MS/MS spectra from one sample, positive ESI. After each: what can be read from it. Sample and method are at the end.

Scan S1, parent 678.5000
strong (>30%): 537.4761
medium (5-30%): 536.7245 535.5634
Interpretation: Best ion formula, uncertain: C44H69ClNO2+. A better scan would help confirm this. Elutes at 18.1 min.

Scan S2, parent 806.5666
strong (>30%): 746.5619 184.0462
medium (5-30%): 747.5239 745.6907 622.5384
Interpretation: Best ion formula, uncertain: C46H81NO8P+. A better scan would help confirm this. Elutes at 18.1 min.

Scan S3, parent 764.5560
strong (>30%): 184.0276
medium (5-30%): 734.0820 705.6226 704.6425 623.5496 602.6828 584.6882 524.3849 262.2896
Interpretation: Likely the lipid PC O-36:6 (C44H78NO7P, [M+H]+). A better scan would help confirm this. Elutes at 18.5 min.
Fragment ions: m/z 184.0276 C8H9O3P+•; m/z 524.3849 C30H55NO4P+; m/z 623.5496 C39H76O3P+ loss of C5H3NO4

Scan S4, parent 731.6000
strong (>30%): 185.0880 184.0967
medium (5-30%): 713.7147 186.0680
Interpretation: Ion formula C41H84N2O6P+; adduct and structure open. A better scan would help confirm this. Elutes at 18.6 min.
Fragment ions: m/z 184.0967 C9H14NO3+

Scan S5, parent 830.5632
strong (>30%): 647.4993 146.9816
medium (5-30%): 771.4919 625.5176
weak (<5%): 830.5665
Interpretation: C46H82NNaO8P+; most likely C46H82NO8P as [M+Na]+. No structure assigned. Likely class: Glycerophospholipids. Elutes at 18.9 min.
Fragment ions: m/z 146.9816 C2H5NaO4P+; m/z 771.4919 C43H73NaO8P+ loss of C3H9N; m/z 830.5665 C46H82NNaO8P+ precursor

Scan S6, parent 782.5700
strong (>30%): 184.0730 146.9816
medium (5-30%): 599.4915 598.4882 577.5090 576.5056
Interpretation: Best ion formula, uncertain: C42H82NNaO8P+. Elutes at 19.0 min.
Fragment ions: m/z 146.9816 C2H5NaO4P+

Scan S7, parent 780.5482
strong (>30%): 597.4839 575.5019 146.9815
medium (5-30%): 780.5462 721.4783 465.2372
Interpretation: C42H80NNaO8P+; most likely C42H80NO8P as [M+Na]+. No structure assigned. Likely class: Glycerophospholipids. Elutes at 19.1 min.
Fragment ions: m/z 146.9815 C2H5NaO4P+; m/z 465.2372 C23H39NaO6P+; m/z 721.4783 C39H71NaO8P+ loss of C3H9N; m/z 780.5462 C42H80NNaO8P+ precursor

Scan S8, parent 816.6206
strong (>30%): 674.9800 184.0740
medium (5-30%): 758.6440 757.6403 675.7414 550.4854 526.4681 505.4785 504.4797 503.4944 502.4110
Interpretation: Best ion formula, uncertain: C44H87N3O8P+. Another ion of the same compound would help confirm this. Elutes at 19.3 min.

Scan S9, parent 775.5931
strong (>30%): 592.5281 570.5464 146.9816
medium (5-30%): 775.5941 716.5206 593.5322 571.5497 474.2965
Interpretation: Best ion formula, uncertain: C42H84N2O8P+. A better scan would help confirm this. Elutes at 19.4 min.
Fragment ions: m/z 474.2965 C24H45NO6P+; m/z 570.5464 C35H72NO4+; m/z 592.5281 C37H70NO4+ loss of C5H14NO4P; m/z 716.5206 C39H75NO8P+ loss of C3H9N; m/z 775.5941 C42H84N2O8P+ precursor

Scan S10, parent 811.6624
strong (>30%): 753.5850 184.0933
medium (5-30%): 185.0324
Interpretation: Best ion formula, uncertain: C47H92N2O6P+. A better scan would help confirm this. Elutes at 19.4 min.

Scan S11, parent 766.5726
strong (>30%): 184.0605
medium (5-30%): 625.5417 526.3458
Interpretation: Best ion formula, uncertain: C44H81NO7P+. A better scan would help confirm this. Elutes at 19.6 min.
Fragment ions: m/z 184.0605 C8H10NO4+

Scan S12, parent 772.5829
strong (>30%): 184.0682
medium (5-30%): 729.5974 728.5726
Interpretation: Ion formula C43H83NO8P+; adduct and structure open. Some main peaks are unassigned, so the spectrum may be mixed. Elutes at 19.8 min.

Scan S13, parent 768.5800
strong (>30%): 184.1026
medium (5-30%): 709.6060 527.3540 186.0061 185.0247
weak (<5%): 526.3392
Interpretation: Best ion formula, uncertain: C44H81NO7P+. The selected precursor is its M+2 isotope peak. Elutes at 19.8 min.

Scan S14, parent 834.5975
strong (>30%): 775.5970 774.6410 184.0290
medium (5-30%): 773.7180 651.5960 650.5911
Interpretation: Best ion formula, uncertain: C48H85NO8P+. A better scan would help confirm this. Elutes at 19.8 min.
Fragment ions: m/z 184.0290 C8H9O3P+•; m/z 775.5970 C47H84O6P+ loss of CHNO2

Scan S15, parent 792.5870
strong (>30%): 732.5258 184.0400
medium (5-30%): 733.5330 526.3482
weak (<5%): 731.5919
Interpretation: Best ion formula, uncertain: C46H83NO7P+. A better scan would help confirm this. Elutes at 19.9 min.

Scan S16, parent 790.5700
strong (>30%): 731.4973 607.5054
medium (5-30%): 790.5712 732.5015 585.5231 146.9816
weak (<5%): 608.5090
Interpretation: C44H82NNaO7P+; most likely C44H82NO7P as [M+Na]+. No structure assigned. Likely class: Glycerophospholipids. Elutes at 20.0 min.
Fragment ions: m/z 146.9816 C2H5NaO4P+; m/z 731.4973 C41H73NaO7P+ loss of C3H9N; m/z 790.5712 C44H82NNaO7P+ precursor

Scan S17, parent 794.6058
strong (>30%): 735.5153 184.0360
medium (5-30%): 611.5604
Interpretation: Best ion formula, uncertain: C46H85NO7P+. A better scan would help confirm this. Elutes at 20.0 min.

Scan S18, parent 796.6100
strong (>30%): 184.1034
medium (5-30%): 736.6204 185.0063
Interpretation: Best ion formula, uncertain: C46H85NO7P+. The selected precursor is its M+2 isotope peak. Elutes at 20.1 min.

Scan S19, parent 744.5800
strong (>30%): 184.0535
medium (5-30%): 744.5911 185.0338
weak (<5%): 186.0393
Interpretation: Best ion formula, uncertain: C42H81NO7P+. The selected precursor is its M+2 isotope peak. Elutes at 20.1 min.

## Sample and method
Organism: Homo sapiens
MS platform: LTQ Velos ETD
Sample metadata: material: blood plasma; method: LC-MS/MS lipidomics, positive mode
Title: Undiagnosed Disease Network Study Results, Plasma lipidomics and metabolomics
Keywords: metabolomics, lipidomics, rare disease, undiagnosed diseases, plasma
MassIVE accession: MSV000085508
